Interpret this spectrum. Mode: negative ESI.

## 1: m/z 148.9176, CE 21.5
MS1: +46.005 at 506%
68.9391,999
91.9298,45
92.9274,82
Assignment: Reads as inorganic or metal-containing ion. (p = 0.80). Eluted at 8.2 min.

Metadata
Source: Solanum lycopersicum
Acquired on: Thermo Q Exactive Plus Orbitrap
Study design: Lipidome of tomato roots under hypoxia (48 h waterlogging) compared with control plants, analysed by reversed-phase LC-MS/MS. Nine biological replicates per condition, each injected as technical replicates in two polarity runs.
Method: C30 reversed phase, negative mode
Treatment: control (no waterlogging)
Extract: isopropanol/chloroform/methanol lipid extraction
Material: roots
Strain: Moneymaker
Project: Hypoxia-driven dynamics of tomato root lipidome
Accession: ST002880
